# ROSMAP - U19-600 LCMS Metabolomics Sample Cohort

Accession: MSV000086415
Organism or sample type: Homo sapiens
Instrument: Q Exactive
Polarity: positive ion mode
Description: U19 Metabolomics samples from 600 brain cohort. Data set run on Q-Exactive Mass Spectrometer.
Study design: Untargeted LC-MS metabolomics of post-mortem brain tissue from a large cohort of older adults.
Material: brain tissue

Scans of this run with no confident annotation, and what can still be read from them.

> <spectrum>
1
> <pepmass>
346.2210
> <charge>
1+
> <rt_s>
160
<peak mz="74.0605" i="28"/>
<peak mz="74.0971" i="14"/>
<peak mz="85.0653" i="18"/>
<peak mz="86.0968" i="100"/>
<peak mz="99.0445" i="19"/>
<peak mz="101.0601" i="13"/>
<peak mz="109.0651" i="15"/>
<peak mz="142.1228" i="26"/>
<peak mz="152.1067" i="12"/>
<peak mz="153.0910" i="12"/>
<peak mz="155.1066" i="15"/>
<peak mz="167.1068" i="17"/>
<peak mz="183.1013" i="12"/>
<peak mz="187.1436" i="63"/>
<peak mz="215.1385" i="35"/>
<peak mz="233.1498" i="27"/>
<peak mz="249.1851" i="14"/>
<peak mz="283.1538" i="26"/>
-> Best ion formula, uncertain: C17H32NO6+. A better scan would help confirm this.
Assigned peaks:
  85.0653 C5H9O+
  99.0445 C5H7O2+
  101.0601 C5H9O2+
  109.0651 C7H9O+
  152.1067 C9H14NO+ (loss of C8H18O5)
  153.0910 C9H13O2+ (loss of C8H19NO4)
  155.1066 C9H15O2+ (loss of C8H17NO4)
  167.1068 C10H15O2+ (loss of C7H17NO4)
  183.1013 C10H15O3+ (loss of C7H17NO3)
  249.1851 C16H25O2+ (loss of CH7NO4)
  283.1538 C15H23O5+ (loss of C2H9NO)

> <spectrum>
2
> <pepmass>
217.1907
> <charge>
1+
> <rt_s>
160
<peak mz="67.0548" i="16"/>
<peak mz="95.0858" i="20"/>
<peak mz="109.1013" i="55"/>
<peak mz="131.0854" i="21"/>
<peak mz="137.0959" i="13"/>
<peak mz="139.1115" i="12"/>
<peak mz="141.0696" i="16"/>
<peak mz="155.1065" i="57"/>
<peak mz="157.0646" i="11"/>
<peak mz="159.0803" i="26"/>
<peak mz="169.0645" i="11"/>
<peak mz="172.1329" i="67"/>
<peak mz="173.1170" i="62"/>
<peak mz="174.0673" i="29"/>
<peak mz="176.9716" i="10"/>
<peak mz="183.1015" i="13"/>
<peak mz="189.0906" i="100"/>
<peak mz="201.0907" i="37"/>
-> Best ion formula, uncertain: C11H25N2O2+. This ion alone may not settle the call. Much of the strong signal is not assigned to this ion.

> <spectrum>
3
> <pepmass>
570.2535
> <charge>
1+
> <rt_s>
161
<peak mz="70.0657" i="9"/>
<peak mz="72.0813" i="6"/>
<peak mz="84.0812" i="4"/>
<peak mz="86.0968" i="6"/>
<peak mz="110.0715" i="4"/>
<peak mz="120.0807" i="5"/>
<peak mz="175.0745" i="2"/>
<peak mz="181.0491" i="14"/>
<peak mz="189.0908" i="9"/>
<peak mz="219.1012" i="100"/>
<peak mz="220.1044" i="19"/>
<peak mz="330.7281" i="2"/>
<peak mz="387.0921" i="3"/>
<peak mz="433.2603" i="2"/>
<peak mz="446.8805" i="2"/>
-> [M+NH4]+ of C27H36O12; a weak lead is 5'-Methoxyisolariciresinol 3alpha-O-beta-glucopyranoside, COc1cc2c(cc1O)C(c1cc(OC)c(O)c(OC)c1)C(COC1OC(CO)C(O)C(O)C1O)C(CO)C2 or something close to it. Class: Lignan glycosides.
Assigned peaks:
  181.0491 C9H9O4+
  189.0908 C12H13O2+
  219.1012 C13H15O3+
Candidates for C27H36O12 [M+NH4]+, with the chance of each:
  5'-Methoxyisolariciresinol 3alpha-O-beta-glucopyranoside, COc1cc2c(cc1O)C(c1cc(OC)c(O)c(OC)c1)C(COC1OC(CO)C(O)C(O)C1O)C(CO)C2 (0.17)
  Lyoniside, COc1cc(C2c3c(cc(OC)c(O)c3OC)CC(CO)C2COC2OCC(O)C(O)C2O)cc(OC)c1O (0.13)
  other (0.70)

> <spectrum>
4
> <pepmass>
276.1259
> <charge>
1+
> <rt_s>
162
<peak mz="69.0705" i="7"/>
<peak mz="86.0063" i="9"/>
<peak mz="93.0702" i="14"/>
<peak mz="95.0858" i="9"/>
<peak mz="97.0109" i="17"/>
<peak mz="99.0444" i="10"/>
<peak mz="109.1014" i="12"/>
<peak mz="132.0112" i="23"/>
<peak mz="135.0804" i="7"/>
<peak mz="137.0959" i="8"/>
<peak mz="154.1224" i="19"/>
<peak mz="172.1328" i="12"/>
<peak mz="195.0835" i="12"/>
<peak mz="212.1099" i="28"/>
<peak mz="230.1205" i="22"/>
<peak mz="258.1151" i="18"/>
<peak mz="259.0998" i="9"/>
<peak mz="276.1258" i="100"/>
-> [M+H]+ of C12H21NO4S; best candidate, uncertain: 2-(7-carboxyheptyl)-1,3-thiazolidine-4-carboxylic acid, O=C(O)CCCCCCCC1NC(C(=O)O)CS1. Class: Carboxylic acids and derivatives.
Assigned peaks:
  69.0705 C5H9+
  86.0063 C3H4NS+ (loss of C9H18O4)
  93.0702 C7H9+ (loss of C5H13NO4S)
  95.0858 C7H11+ (loss of C5H11NO4S)
  97.0109 C5H5S+ (loss of C7H17NO4)
  99.0444 C5H7O2+ (loss of C7H15NO2S)
  109.1014 C8H13+ (loss of C4H9NO4S)
  132.0112 C4H6NO2S+ (loss of C8H16O2)
  135.0804 C9H11O+ (loss of C3H11NO3S)
  137.0959 C9H13O+ (loss of C3H9NO3S)
  154.1224 C9H16NO+ (loss of C3H6O3S)
  172.1328 C9H18NO2+ (loss of C3H4O2S)
  195.0835 C11H15OS+ (loss of CH7NO3)
  212.1099 C11H18NOS+ (loss of CH2O2 + H2O)
  230.1205 C11H20NO2S+ (loss of CH2O2)
  258.1151 C12H20NO3S+ (loss of H2O)
  259.0998 C12H19O4S+ (loss of NH3)
  276.1258 precursor
Candidates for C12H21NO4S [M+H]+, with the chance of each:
  2-(7-carboxyheptyl)-1,3-thiazolidine-4-carboxylic acid, O=C(O)CCCCCCCC1NC(C(=O)O)CS1 (0.67)
  other (0.33)

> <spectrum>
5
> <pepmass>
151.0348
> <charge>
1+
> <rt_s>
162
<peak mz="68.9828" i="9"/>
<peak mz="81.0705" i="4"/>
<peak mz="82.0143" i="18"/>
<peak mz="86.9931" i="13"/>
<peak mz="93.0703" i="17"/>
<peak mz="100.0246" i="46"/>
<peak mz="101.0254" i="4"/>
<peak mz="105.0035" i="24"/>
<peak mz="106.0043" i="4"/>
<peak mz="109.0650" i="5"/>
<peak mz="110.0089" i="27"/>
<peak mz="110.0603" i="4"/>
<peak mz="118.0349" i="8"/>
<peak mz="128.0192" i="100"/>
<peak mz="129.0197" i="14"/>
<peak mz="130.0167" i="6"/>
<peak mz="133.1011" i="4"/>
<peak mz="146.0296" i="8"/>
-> Reads as magnesium adduct ion (MgC5H7N2O2+).

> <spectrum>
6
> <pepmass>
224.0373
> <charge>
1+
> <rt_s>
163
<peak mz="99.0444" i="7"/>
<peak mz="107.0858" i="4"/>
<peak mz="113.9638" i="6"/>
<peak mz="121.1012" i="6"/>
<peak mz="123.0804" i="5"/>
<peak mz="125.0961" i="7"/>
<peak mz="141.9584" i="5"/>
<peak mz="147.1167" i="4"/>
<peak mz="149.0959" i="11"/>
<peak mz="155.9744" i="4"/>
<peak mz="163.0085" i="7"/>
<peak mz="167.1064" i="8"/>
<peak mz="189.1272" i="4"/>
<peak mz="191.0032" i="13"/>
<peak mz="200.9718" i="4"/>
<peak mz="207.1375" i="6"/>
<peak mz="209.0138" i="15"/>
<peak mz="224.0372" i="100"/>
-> Ion formula C10H10NO3S+; adduct and structure open. A better scan would help confirm this.

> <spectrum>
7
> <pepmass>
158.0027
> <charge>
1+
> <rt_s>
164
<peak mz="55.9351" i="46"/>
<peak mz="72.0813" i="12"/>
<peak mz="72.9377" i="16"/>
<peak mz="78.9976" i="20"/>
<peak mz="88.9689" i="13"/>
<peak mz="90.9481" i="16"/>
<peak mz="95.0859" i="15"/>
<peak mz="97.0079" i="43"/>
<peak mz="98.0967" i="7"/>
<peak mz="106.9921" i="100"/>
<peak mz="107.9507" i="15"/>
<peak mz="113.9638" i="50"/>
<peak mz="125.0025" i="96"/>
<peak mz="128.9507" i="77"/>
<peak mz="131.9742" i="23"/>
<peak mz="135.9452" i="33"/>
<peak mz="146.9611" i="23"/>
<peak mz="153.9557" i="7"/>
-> Reads as iron adduct ion (FeC5H10O2+). A better scan would help confirm this.

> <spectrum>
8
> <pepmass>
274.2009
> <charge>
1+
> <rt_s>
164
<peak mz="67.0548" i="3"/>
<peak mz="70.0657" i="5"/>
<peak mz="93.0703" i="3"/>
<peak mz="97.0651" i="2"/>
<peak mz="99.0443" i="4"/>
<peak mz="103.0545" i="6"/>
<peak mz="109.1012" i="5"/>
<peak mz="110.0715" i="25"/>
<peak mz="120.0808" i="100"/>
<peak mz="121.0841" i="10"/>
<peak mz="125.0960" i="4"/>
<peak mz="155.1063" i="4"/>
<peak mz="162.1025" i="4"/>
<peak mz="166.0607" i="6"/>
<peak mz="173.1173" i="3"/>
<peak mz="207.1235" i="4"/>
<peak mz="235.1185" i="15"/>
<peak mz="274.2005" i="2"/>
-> Best ion formula, uncertain: C14H28NO4+. A better scan would help confirm this.
Assigned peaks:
  70.0657 C4H8N+
  99.0443 C5H7O2+ (loss of C9H21NO2)
  103.0545 C8H7+ (loss of C6H21NO4)
  109.1012 C8H13+ (loss of C6H15NO4)
  120.0808 C8H10N+ (loss of C6H18O4)
  155.1063 C9H15O2+ (loss of C5H13NO2)
  274.2005 precursor

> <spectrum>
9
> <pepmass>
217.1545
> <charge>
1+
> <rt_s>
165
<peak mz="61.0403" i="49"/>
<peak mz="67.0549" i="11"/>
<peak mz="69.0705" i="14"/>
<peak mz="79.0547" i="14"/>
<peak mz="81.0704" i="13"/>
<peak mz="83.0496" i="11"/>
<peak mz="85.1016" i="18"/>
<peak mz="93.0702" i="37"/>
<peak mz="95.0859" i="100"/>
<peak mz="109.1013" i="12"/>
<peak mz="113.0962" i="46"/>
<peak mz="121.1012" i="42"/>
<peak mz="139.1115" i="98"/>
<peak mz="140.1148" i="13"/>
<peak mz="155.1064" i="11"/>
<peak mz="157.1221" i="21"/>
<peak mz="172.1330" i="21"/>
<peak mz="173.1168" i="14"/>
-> Likely formula C10H20N2O3 ([M+H]+, ion C10H21N2O3+). A better scan would help confirm this.
Assigned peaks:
  67.0549 C5H7+ (loss of C5H14N2O3)
  69.0705 C5H9+ (loss of C5H12N2O3)
  79.0547 C6H7+ (loss of C4H14N2O3)
  81.0704 C6H9+ (loss of C4H12N2O3)
  83.0496 C5H7O+ (loss of C5H14N2O2)
  85.1016 C6H13+ (loss of C4H8N2O3)
  93.0702 C7H9+ (loss of C3H12N2O3)
  95.0859 C7H11+ (loss of C3H10N2O3)
  109.1013 C8H13+ (loss of C2H8N2O3)
  113.0962 C7H13O+ (loss of C3H8N2O2)
  121.1012 C9H13+ (loss of CH8N2O3)
  139.1115 C9H15O+ (loss of CH6N2O2)
  155.1064 C9H15O2+ (loss of CH6N2O)
  157.1221 C9H17O2+ (loss of CH4N2O)
  172.1330 C9H18NO2+ (loss of CH3NO)
  173.1168 C9H17O3+ (loss of CH4N2)

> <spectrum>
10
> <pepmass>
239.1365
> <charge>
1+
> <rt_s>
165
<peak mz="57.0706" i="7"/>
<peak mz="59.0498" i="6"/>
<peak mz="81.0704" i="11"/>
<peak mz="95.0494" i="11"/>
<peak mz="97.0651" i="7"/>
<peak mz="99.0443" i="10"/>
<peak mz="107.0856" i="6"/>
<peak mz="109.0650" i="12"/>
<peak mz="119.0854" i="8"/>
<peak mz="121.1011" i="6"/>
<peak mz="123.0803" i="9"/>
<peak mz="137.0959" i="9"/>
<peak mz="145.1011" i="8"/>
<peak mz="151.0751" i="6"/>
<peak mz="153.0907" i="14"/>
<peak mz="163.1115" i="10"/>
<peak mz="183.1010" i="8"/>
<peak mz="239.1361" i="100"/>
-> Best ion formula, uncertain: C10H20N2NaO3+. This ion alone may not settle the call.
Assigned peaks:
  57.0706 C4H9+ (loss of C6H11N2NaO3)
  59.0498 C3H7O+ (loss of C7H13N2NaO2)
  81.0704 C6H9+ (loss of C4H11N2NaO3)
  95.0494 C6H7O+ (loss of C4H13N2NaO2)
  97.0651 C6H9O+ (loss of C4H11N2NaO2)
  99.0443 C5H7O2+ (loss of C5H13N2NaO)
  107.0856 C8H11+ (loss of C2H9N2NaO3)
  109.0650 C7H9O+ (loss of C3H11N2NaO2)
  119.0854 C9H11+ (loss of CH9N2NaO3)
  121.1011 C9H13+ (loss of CH7N2NaO3)
  123.0803 C8H11O+ (loss of C2H9N2NaO2)
  137.0959 C9H13O+ (loss of CH7N2NaO2)
  151.0751 C9H11O2+ (loss of CH9N2NaO)
  153.0907 C9H13O2+ (loss of CH7N2NaO)
  183.1010 C10H15O3+ (loss of H5N2Na)
  239.1361 precursor

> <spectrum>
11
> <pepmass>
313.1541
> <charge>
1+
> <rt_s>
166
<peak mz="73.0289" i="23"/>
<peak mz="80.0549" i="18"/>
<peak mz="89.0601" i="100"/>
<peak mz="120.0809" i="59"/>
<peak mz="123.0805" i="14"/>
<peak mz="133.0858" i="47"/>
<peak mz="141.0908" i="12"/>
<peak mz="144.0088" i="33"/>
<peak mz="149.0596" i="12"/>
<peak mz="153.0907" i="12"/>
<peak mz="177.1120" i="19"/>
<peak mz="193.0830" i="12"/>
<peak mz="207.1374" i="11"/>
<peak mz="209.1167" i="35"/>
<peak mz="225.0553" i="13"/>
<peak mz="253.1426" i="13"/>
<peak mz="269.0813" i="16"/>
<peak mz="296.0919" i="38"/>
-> Likely Phe-Phe, NC(Cc1ccccc1)C(=O)NC(Cc1ccccc1)C(=O)O or a close isomer (C18H20N2O3, [M+H]+). A better scan would help confirm this.
Assigned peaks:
  73.0289 C3H5O2+
  120.0809 C8H10N+ (loss of C10H11NO3)
  123.0805 C8H11O+ (loss of C10H10N2O2)
  141.0908 C8H13O2+ (loss of C10H8N2O)
  149.0596 C9H9O2+ (loss of C9H12N2O)
  153.0907 C9H13O2+ (loss of C9H8N2O)
  209.1167 C12H17O3+ (loss of C6H4N2)
  225.0553 C14H9O3+ (loss of C4H12N2)
Candidates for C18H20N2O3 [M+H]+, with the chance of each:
  Phe-Phe, NC(Cc1ccccc1)C(=O)NC(Cc1ccccc1)C(=O)O (0.72)
  other (0.28)

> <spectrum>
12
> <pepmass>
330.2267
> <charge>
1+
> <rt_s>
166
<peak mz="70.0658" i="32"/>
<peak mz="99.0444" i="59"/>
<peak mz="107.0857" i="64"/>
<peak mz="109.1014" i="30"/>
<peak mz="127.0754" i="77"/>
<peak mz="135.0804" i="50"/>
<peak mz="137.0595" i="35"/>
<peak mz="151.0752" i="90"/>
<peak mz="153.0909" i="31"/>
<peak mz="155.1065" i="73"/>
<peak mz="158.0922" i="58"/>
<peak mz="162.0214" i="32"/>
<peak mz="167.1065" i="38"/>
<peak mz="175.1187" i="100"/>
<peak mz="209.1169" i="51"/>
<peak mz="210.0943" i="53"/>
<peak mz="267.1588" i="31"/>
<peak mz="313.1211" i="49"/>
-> Ion formula C17H32NO5+; adduct and structure open. A better scan would help confirm this.
Assigned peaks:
  99.0444 C5H7O2+
  107.0857 C8H11+
  109.1014 C8H13+
  127.0754 C7H11O2+
  135.0804 C9H11O+ (loss of C8H21NO4)
  137.0595 C8H9O2+ (loss of C9H23NO3)
  151.0752 C9H11O2+ (loss of C8H21NO3)
  153.0909 C9H13O2+ (loss of C8H19NO3)
  155.1065 C9H15O2+ (loss of C8H17NO3)
  167.1065 C10H15O2+ (loss of C7H17NO3)
  267.1588 C15H23O4+ (loss of C2H9NO)

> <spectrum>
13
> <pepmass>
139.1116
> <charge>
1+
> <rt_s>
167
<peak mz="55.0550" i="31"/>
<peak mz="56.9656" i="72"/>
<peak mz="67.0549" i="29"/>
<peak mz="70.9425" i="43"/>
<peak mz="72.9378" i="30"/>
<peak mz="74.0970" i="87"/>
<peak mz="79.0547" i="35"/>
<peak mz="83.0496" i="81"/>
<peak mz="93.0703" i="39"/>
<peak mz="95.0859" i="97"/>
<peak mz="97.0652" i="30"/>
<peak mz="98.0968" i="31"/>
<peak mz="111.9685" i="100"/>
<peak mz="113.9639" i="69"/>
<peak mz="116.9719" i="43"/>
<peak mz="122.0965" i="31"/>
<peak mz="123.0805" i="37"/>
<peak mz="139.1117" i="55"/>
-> Mass differences fit C3H6 to 97.0652, C2H6O to 93.0703, C4H8 to 83.0496. Fragments with one fitting formula: 123.0805 C8H11O+, 98.0968 C6H12N+, 97.0652 C6H9O+, 95.0859 C7H11+, 93.0703 C7H9+.

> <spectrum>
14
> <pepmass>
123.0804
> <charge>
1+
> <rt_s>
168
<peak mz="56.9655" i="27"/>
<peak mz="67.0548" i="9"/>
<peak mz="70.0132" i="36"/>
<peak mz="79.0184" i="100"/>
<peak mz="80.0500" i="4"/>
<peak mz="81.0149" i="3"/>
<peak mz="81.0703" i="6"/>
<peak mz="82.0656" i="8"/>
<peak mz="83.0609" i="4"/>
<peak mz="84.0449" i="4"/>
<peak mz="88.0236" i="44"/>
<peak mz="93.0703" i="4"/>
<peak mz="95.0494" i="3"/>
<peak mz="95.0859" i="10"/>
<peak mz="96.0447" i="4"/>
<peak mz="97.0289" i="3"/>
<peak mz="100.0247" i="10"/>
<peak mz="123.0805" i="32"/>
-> Likely formula C8H10O ([M+H]+, ion C8H11O+).

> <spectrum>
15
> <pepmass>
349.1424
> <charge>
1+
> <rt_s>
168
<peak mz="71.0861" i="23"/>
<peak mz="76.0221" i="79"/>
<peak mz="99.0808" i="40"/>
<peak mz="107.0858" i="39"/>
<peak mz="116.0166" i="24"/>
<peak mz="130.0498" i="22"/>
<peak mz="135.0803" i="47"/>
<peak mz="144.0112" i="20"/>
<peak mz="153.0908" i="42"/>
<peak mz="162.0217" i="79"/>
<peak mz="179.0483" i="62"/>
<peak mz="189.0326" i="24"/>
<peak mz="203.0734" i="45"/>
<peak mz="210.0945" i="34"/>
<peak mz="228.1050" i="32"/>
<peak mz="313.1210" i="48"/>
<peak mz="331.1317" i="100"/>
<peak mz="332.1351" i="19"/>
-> Likely formula C14H24N2O6S ([M+H]+, ion C14H25N2O6S+). Class: Carboxylic acids and derivatives.
Assigned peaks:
  71.0861 C5H11+
  76.0221 C2H6NS+
  99.0808 C6H11O+
  107.0858 C8H11+
  116.0166 C4H6NOS+
  130.0498 C5H8NO3+
  135.0803 C9H11O+
  144.0112 C5H6NO2S+
  153.0908 C9H13O2+ (loss of C5H12N2O4S)
  162.0217 C5H8NO3S+ (loss of C9H17NO3)
  203.0734 C9H15O3S+ (loss of C5H10N2O3)
  210.0945 C11H16NOS+ (loss of C3H9NO5)
  228.1050 C11H18NO2S+ (loss of C3H7NO4)
  313.1210 C14H21N2O4S+ (loss of 2 H2O)
  331.1317 C14H23N2O5S+ (loss of H2O)
Candidates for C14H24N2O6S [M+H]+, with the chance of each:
  CCCCCC(=O)C(CC(=O)O)SCC(N)C(=O)NCC(=O)O (in silico) (0.10)
  other (0.90)

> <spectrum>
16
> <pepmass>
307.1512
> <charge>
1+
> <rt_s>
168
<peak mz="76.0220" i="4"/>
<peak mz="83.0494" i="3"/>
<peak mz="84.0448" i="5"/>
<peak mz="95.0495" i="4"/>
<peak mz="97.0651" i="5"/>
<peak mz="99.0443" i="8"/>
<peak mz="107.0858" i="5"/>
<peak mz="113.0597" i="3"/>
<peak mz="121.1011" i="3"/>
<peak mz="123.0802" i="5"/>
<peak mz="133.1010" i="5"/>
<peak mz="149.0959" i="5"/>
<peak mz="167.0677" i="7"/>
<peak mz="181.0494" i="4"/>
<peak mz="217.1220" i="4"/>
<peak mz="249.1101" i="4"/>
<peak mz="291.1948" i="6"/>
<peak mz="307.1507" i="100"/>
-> Best ion formula, uncertain: C15H24NaO5+.
Assigned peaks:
  83.0494 C5H7O+
  95.0495 C6H7O+
  97.0651 C6H9O+
  99.0443 C5H7O2+
  107.0858 C8H11+
  113.0597 C6H9O2+ (loss of C9H15NaO3)
  121.1011 C9H13+ (loss of C6H11NaO5)
  123.0802 C8H11O+ (loss of C7H13NaO4)
  133.1010 C10H13+ (loss of C5H11NaO5)
  149.0959 C10H13O+ (loss of C5H11NaO4)
  167.0677 C7H12NaO3+ (loss of C8H12O2)
  181.0494 C9H9O4+ (loss of C6H15NaO)
  217.1220 C14H17O2+ (loss of CH7NaO3)
  249.1101 C12H18NaO4+ (loss of C3H6O)
  307.1507 precursor

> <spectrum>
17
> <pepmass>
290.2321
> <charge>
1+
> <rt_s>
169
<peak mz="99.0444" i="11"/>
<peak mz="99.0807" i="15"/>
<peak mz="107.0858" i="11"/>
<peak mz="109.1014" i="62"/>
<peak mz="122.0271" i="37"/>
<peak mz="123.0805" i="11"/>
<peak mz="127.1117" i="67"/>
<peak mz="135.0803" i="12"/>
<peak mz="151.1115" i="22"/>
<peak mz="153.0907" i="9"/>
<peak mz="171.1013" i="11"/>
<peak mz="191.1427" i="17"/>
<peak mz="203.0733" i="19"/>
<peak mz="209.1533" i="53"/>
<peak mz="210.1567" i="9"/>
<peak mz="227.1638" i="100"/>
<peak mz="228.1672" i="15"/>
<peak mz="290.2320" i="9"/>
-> Likely formula C15H28O4 ([M+NH4]+, ion C15H32NO4+).
Assigned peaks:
  99.0444 C5H7O2+ (loss of C10H25NO2)
  99.0807 C6H11O+ (loss of C9H21NO3)
  107.0858 C8H11+ (loss of C7H21NO4)
  109.1014 C8H13+ (loss of C7H19NO4)
  123.0805 C8H11O+ (loss of C7H21NO3)
  127.1117 C8H15O+ (loss of C7H17NO3)
  135.0803 C9H11O+ (loss of C6H21NO3)
  151.1115 C10H15O+ (loss of C5H17NO3)
  153.0907 C9H13O2+ (loss of C6H19NO2)
  191.1427 C13H19O+ (loss of C2H13NO3)
  209.1533 C13H21O2+ (loss of C2H11NO2)
  227.1638 C13H23O3+ (loss of C2H9NO)
  290.2320 precursor

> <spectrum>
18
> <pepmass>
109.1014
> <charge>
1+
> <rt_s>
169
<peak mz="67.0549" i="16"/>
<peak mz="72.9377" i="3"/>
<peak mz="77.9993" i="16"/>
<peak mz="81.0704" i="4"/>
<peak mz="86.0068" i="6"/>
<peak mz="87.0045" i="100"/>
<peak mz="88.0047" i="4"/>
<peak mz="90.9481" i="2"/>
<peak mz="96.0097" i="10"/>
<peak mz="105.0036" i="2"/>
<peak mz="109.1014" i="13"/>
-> Ion formula C8H13+; adduct and structure open. A better scan would help confirm this. Much of the strong signal is not assigned to this ion.

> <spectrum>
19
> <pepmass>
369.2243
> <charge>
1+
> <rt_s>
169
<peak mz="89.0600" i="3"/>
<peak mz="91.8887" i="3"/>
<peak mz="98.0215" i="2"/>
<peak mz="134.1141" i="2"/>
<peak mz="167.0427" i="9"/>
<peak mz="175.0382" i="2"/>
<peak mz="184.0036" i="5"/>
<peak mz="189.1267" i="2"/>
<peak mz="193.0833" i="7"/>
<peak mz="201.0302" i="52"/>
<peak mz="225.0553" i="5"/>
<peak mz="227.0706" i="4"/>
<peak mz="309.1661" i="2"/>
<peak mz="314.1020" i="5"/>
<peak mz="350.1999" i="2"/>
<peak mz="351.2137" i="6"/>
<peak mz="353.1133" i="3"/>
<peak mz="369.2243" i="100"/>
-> Best ion formula, uncertain: C18H34NaO6+.

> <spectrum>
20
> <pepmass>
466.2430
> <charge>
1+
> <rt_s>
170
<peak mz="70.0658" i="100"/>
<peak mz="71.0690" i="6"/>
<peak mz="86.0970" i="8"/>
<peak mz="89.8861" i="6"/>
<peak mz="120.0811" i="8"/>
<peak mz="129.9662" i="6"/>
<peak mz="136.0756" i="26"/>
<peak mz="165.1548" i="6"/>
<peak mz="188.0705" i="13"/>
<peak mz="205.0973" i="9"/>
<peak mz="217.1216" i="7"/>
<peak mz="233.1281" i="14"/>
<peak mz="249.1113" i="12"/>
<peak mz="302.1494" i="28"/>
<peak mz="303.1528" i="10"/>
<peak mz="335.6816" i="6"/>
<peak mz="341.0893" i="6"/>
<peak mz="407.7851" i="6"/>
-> Best ion formula, uncertain: C24H36NO8+. A better scan would help confirm this.
Assigned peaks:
  188.0705 C11H10NO2+
  217.1216 C14H17O2+
  249.1113 C14H17O4+

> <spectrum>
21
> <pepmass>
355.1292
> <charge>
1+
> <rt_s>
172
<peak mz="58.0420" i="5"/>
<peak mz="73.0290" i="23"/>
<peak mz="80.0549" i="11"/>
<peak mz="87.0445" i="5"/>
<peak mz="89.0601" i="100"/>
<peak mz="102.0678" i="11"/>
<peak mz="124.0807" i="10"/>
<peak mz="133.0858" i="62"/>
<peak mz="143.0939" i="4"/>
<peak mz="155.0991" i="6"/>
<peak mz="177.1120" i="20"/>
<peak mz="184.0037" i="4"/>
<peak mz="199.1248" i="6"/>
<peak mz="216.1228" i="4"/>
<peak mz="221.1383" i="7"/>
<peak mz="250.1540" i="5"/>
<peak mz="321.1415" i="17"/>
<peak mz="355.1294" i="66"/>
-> Likely formula C14H24N2O5S ([M+Na]+, ion C14H24N2NaO5S+). This ion alone may not settle the call.
Assigned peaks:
  73.0290 C3H5O2+
  87.0445 C4H7O2+
  89.0601 C4H9O2+
  133.0858 C6H13O3+
  177.1120 C8H17O4+ (loss of C6H7N2NaOS)
  199.1248 C8H20N2NaS+ (loss of C6H4O5)
  221.1383 C10H21O5+ (loss of C4H3N2NaS)
  321.1415 C14H22N2NaO5+ (loss of H2S)
  355.1294 precursor

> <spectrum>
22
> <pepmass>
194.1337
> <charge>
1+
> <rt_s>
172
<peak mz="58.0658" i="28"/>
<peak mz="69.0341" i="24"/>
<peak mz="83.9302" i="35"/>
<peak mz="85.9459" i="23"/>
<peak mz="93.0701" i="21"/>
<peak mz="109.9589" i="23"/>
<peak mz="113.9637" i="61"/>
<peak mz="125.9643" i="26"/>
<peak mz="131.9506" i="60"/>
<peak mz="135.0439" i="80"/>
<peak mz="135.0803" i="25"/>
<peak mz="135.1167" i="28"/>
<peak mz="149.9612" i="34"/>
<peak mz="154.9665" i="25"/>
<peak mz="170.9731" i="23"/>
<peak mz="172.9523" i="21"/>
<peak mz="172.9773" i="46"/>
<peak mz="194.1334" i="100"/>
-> No annotation.

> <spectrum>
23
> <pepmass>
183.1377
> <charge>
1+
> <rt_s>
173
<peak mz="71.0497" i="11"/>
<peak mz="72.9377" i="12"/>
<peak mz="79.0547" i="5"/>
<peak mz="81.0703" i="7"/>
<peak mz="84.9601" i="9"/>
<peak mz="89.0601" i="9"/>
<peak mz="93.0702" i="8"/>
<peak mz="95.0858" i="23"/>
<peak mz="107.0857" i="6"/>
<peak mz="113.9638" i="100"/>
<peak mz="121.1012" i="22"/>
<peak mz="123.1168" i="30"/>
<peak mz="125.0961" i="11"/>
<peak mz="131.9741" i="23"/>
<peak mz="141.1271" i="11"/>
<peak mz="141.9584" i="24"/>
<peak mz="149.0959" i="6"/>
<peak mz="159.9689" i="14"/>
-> Likely formula C11H18O2 ([M+H]+, ion C11H19O2+). Much of the strong signal is not assigned to this ion.

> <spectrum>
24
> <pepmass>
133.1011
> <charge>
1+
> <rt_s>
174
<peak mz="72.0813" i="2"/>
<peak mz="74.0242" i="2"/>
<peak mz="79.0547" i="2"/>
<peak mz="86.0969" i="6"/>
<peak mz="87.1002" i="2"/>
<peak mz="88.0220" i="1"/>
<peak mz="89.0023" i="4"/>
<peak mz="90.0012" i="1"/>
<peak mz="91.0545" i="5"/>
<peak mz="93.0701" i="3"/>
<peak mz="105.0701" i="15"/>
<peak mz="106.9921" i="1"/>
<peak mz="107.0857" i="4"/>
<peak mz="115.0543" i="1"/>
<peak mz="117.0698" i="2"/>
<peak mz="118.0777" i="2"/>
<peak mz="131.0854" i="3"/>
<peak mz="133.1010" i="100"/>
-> Mass differences fit C2H4 to 105.0701, C3H6 to 91.0545. Fragments with one fitting formula: 131.0854 C10H11+, 117.0698 C9H9+, 107.0857 C8H11+, 105.0701 C8H9+, 93.0701 C7H9+, 91.0545 C7H7+, 79.0547 C6H7+. Commonly read as 91.0545 (benzyl or tropylium), though other structures fit.

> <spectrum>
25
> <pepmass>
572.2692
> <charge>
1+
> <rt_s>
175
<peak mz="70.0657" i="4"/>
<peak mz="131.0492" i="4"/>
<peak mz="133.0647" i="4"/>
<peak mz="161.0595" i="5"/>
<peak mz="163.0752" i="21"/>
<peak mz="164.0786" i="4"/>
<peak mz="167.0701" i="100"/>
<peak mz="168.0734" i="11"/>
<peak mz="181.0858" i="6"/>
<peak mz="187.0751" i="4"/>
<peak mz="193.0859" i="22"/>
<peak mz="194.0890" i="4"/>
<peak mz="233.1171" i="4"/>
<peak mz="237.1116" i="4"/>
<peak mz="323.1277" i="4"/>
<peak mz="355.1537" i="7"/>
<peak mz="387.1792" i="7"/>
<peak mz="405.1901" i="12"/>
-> [M+NH4]+ of C27H38O12; a weak lead is Ssioriside, COc1cc(CC(CO)C(COC2OCC(O)C(O)C2O)Cc2cc(OC)c(O)c(OC)c2)cc(OC)c1O or something close to it.
Assigned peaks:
  131.0492 C9H7O+
  161.0595 C10H9O2+
  163.0752 C10H11O2+
  167.0701 C9H11O3+
  181.0858 C10H13O3+
  187.0751 C12H11O2+
  193.0859 C11H13O3+
  405.1901 C22H29O7+ (loss of C5H13NO5)
Candidates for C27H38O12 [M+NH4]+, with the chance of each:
  Ssioriside, COc1cc(CC(CO)C(COC2OCC(O)C(O)C2O)Cc2cc(OC)c(O)c(OC)c2)cc(OC)c1O (0.67)
  other (0.33)
